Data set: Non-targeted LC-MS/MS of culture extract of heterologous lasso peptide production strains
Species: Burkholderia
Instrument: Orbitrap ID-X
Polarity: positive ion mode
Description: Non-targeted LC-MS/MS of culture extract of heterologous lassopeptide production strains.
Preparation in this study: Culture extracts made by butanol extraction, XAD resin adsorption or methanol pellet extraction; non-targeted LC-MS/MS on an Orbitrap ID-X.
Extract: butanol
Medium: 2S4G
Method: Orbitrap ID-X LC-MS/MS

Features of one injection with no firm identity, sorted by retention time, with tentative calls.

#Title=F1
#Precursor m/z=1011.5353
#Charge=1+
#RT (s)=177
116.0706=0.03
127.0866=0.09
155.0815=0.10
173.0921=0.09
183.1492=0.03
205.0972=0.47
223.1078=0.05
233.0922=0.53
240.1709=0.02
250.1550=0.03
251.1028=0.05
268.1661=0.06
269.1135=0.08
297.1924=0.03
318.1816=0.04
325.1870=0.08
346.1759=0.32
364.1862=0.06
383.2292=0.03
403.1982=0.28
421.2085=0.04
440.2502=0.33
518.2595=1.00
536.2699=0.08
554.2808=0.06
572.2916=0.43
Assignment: Fragments with one fitting formula: 173.0921 C7H13N2O3+, 155.0815 C7H11N2O2+, 127.0866 C6H11N2O+.

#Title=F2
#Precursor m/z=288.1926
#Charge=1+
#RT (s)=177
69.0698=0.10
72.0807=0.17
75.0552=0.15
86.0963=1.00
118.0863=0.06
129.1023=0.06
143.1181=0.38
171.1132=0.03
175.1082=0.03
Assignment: Tentatively Ile-Gly-Val, CCC(C)C(N)C(=O)NCC(=O)NC(C(=O)O)C(C)C or a related isomer (C13H25N3O4, [M+H]+). Likely class: Polypeptides.
Annotated peaks: 69.0698 = C5H9+ | 72.0807 = C4H10N+ | 75.0552 = C2H7N2O+ | 86.0963 = C5H12N+ | 118.0863 = C5H12NO2+ | 129.1023 = C6H13N2O+ | 143.1181 = C7H15N2O+
Chance of each structure for C13H25N3O4 [M+H]+: Ile-Gly-Val, CCC(C)C(N)C(=O)NCC(=O)NC(C(=O)O)C(C)C: 55% | Leu-Gly-Val, CC(C)CC(N)C(=O)NCC(=O)NC(C(=O)O)C(C)C: 6% | not listed: 39%

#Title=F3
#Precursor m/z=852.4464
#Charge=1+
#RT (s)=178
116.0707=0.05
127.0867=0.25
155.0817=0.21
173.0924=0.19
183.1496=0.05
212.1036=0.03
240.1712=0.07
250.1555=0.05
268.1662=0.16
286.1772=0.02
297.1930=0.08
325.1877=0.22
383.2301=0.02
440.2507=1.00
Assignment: Fragments with one fitting formula: 173.0924 C7H13N2O3+, 155.0817 C7H11N2O2+, 127.0867 C6H11N2O+.

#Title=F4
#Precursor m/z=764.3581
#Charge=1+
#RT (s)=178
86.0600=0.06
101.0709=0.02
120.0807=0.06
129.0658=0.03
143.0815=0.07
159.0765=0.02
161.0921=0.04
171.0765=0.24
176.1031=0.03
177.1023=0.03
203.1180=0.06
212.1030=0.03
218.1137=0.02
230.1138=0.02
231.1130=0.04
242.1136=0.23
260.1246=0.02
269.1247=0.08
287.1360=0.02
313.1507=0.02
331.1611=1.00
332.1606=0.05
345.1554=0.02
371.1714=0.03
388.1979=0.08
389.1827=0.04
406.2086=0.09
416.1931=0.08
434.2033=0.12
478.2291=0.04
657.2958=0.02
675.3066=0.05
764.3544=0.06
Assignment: Fragments with one fitting formula: 171.0765 C7H11N2O3+, 143.0815 C6H11N2O2+, 120.0807 C8H10N+, 86.0600 C4H8NO+.

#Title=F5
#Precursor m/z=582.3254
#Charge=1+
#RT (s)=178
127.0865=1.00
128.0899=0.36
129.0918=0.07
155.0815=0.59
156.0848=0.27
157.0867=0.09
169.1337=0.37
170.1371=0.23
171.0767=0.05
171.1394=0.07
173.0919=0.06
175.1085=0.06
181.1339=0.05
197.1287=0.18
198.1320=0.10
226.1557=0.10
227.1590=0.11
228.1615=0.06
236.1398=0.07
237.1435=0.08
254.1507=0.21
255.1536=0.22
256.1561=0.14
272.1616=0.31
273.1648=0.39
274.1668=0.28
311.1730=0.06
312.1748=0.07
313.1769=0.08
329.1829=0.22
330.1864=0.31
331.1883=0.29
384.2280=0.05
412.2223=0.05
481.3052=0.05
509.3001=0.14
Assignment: C26H44N7O8+; most likely C26H43N7O8 as [M+H]+. No structure assigned. A better scan would help confirm this.
Annotated peaks: 127.0865 = C6H11N2O+ | 155.0815 = C7H11N2O2+ | 169.1337 = C9H17N2O+ | 171.0767 = C7H11N2O3+ | 173.0919 = C7H13N2O3+ | 175.1085 = C7H15N2O3+ | 181.1339 = C10H17N2O+ | 197.1287 = C10H17N2O2+ | 226.1557 = C11H20N3O2+ | 236.1398 = C12H18N3O2+ | 254.1507 = C12H20N3O3+ | 256.1561 = C14H18N5+ | 273.1648 = C21H21+ | 274.1668 = C14H20N5O+ | 329.1829 = C14H25N4O5+ | 331.1883 = C16H23N6O2+ | 384.2280 = C22H30N3O3+ | 412.2223 = C23H30N3O4+

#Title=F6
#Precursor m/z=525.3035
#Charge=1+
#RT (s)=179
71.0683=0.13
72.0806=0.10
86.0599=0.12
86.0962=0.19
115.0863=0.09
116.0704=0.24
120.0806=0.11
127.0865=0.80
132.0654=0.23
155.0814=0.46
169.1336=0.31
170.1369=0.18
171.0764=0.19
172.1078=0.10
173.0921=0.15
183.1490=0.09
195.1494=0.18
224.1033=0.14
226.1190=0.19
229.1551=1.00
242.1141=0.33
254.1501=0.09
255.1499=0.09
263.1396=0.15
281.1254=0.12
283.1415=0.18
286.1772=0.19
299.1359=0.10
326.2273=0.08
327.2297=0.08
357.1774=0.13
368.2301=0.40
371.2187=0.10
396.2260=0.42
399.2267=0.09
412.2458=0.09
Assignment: C24H41N6O7+; most likely C24H40N6O7 as [M+H]+. No structure assigned. Likely class: Polypeptides. A better scan would help confirm this.
Annotated peaks: 72.0806 = C4H10N+ | 86.0599 = C4H8NO+ | 86.0962 = C5H12N+ | 115.0863 = C5H11N2O+ | 116.0704 = C5H10NO2+ | 120.0806 = C8H10N+ | 127.0865 = C6H11N2O+ | 132.0654 = C5H10NO3+ | 155.0814 = C7H11N2O2+ | 169.1336 = C9H17N2O+ | 171.0764 = C7H11N2O3+ | 172.1078 = C7H14N3O2+ | 173.0921 = C7H13N2O3+ | 183.1490 = C10H19N2O+ | 195.1494 = C11H19N2O+ | 224.1033 = C10H14N3O3+ | 226.1190 = C10H16N3O3+ | 229.1551 = C11H21N2O3+ | 242.1141 = C10H16N3O4+ | 254.1501 = C12H20N3O3+ | 255.1499 = C16H19N2O+ | 263.1396 = C14H19N2O3+ | 281.1254 = C12H17N4O4+ | 283.1415 = C14H21NO5+• | 286.1772 = C13H24N3O4+ | 299.1359 = C12H19N4O5+ | 327.2297 = C18H27N6+ | 357.1774 = C15H25N4O6+ | 368.2301 = C17H30N5O4+ | 371.2187 = C18H31N2O6+

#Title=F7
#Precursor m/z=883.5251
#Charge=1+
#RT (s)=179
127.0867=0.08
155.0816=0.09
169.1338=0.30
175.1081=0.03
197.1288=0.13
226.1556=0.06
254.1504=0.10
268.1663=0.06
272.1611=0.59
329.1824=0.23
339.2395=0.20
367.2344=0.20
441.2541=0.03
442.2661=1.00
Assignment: C40H71N10O12+; most likely C20H35N5O6 as [2M+H]+. No structure assigned. This ion alone may not settle the call.
Annotated peaks: 127.0867 = C6H11N2O+ | 155.0816 = C7H11N2O2+ | 169.1338 = C9H17N2O+ | 197.1288 = C10H17N2O2+ | 226.1556 = C11H20N3O2+ | 254.1504 = C12H20N3O3+ | 268.1663 = C13H22N3O3+ | 339.2395 = C17H31N4O3+

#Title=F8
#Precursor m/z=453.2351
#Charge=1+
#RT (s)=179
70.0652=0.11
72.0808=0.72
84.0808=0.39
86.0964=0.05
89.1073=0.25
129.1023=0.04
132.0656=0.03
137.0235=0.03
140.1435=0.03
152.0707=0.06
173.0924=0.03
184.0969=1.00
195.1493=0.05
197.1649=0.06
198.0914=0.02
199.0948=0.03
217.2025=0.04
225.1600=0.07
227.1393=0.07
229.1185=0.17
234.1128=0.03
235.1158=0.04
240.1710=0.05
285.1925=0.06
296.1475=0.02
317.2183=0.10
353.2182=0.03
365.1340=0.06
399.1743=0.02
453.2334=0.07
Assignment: Ion formula probably C21H33N4O7+. This ion alone may not settle the call.
Annotated peaks: 70.0652 = C4H8N+ | 72.0808 = C4H10N+ | 84.0808 = C5H10N+ | 86.0964 = C5H12N+ | 89.1073 = C4H13N2+ | 129.1023 = C6H13N2O+ | 152.0707 = C8H10NO2+ | 184.0969 = C9H14NO3+ | 195.1493 = C11H19N2O+ | 197.1649 = C11H21N2O+ | 225.1600 = C12H21N2O2+ | 227.1393 = C11H19N2O3+ | 229.1185 = C10H17N2O4+ | 240.1710 = C12H22N3O2+ | 285.1925 = C13H25N4O3+ | 317.2183 = C14H29N4O4+ | 365.1340 = C17H21N2O7+ loss of C4H12N2 | 453.2334 = C21H33N4O7+ (precursor)

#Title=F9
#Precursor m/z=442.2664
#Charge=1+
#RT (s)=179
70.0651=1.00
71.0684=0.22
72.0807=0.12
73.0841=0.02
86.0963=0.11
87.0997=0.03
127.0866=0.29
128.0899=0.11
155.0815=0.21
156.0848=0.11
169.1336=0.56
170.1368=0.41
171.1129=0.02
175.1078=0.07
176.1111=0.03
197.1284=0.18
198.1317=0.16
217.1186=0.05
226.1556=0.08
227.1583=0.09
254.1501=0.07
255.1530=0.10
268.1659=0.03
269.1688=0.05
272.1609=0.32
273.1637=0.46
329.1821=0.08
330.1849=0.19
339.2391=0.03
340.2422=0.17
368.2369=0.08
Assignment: C20H36N5O6+; most likely C20H35N5O6 as [M+H]+. No structure assigned. Likely class: Polypeptides.
Annotated peaks: 70.0651 = C4H8N+ | 72.0807 = C4H10N+ | 86.0963 = C5H12N+ | 127.0866 = C6H11N2O+ | 155.0815 = C7H11N2O2+ | 169.1336 = C9H17N2O+ | 175.1078 = C7H15N2O3+ | 197.1284 = C10H17N2O2+ | 217.1186 = C9H17N2O4+ | 226.1556 = C11H20N3O2+ | 254.1501 = C12H20N3O3+ | 272.1609 = C12H22N3O4+ | 329.1821 = C14H25N4O5+

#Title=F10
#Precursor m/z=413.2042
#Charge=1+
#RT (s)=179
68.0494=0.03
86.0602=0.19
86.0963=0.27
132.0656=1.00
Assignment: C18H29N4O7+; most likely C18H28N4O7 as [M+H]+. No structure assigned.
Annotated peaks: 86.0602 = C4H8NO+ | 86.0963 = C5H12N+ | 132.0656 = C5H10NO3+

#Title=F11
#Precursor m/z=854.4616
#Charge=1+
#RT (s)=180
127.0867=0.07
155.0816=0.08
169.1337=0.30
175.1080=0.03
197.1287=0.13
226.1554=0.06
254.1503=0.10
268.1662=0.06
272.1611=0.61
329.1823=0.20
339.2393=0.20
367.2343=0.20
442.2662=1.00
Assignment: Fragments with one fitting formula: 169.1337 C9H17N2O+, 155.0816 C7H11N2O2+, 127.0867 C6H11N2O+.

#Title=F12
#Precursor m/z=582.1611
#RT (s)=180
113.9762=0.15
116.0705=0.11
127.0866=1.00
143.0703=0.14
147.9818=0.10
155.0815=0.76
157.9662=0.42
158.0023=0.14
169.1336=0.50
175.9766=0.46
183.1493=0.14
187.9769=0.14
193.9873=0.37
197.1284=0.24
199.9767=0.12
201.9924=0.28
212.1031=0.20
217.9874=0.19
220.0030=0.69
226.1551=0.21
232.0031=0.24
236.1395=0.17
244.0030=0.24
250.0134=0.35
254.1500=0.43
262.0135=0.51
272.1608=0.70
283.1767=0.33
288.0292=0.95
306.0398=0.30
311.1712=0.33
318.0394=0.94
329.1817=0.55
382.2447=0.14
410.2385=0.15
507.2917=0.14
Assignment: Fragments with one fitting formula: 169.1336 C9H17N2O+, 155.0815 C7H11N2O2+, 143.0703 C7H11O3+, 127.0866 C6H11N2O+, 116.0705 C5H10NO2+.

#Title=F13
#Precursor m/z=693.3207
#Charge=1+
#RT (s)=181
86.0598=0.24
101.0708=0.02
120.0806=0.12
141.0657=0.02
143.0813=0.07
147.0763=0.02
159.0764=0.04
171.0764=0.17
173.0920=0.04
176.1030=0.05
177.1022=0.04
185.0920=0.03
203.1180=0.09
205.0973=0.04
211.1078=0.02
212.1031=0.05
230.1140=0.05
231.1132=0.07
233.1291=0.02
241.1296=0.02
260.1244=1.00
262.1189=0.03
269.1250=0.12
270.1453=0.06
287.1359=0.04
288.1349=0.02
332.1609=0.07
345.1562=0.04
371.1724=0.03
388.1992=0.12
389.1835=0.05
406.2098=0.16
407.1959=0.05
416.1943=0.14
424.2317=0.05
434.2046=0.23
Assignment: Ion formula probably C30H45N8O11+.
Annotated peaks: 86.0598 = C4H8NO+ | 120.0806 = C8H10N+ | 143.0813 = C6H11N2O2+ | 171.0764 = C7H11N2O3+ | 173.0920 = C7H13N2O3+ | 176.1030 = C6H14N3O3+ | 177.1022 = C10H13N2O+ | 203.1180 = C12H15N2O+ | 212.1031 = C9H14N3O3+ | 230.1140 = C9H16N3O4+ | 231.1132 = C13H15N2O2+ | 260.1244 = C10H18N3O5+ | 270.1453 = C12H20N3O4+ | 388.1992 = C19H26N5O4+ | 406.2098 = C19H28N5O5+ | 407.1959 = C24H27N2O4+ | 434.2046 = C20H28N5O6+

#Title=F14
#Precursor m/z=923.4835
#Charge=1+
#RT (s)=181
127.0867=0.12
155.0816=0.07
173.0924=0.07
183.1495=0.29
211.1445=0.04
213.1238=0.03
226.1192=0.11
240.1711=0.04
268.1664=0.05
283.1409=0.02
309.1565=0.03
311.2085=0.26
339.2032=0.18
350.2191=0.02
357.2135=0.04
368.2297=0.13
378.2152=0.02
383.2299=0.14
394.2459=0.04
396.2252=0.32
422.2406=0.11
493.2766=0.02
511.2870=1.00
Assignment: Fragments with one fitting formula: 173.0924 C7H13N2O3+, 155.0816 C7H11N2O2+, 127.0867 C6H11N2O+.

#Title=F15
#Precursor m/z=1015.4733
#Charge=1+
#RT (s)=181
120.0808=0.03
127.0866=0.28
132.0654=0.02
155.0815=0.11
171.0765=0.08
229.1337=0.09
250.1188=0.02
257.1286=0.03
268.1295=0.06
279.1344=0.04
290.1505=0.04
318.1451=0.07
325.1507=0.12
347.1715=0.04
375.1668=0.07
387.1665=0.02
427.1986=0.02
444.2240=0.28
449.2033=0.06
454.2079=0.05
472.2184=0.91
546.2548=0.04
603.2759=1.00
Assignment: Ion formula probably C46H67N10O16+. This ion alone may not settle the call.
Annotated peaks: 127.0866 = C6H11N2O+ | 155.0815 = C7H11N2O2+ | 171.0765 = C7H11N2O3+ | 229.1337 = C14H17N2O+ | 268.1295 = C12H18N3O4+ | 318.1451 = C16H20N3O4+

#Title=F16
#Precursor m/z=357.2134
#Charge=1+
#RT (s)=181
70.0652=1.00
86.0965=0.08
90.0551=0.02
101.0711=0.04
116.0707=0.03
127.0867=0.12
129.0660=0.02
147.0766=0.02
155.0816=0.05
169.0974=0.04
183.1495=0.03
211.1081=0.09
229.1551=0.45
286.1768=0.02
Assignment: Tentatively CCC(C)C(NC(=O)C1CCCN1C(=O)CNC(=O)C(C)N)C(=O)O or a related isomer (C16H28N4O5, [M+H]+). Likely class: Polypeptides.
Annotated peaks: 70.0652 = C4H8N+ | 86.0965 = C5H12N+ | 127.0867 = C6H11N2O+ | 155.0816 = C7H11N2O2+ | 169.0974 = C8H13N2O2+ | 211.1081 = C10H15N2O3+ | 229.1551 = C11H21N2O3+
Chance of each structure for C16H28N4O5 [M+H]+: CCC(C)C(NC(=O)C1CCCN1C(=O)CNC(=O)C(C)N)C(=O)O: 24% | CC(C)CC(NC(=O)C1CCCN1C(=O)CNC(=O)C(C)N)C(=O)O (in silico): 3% | not listed: 73%
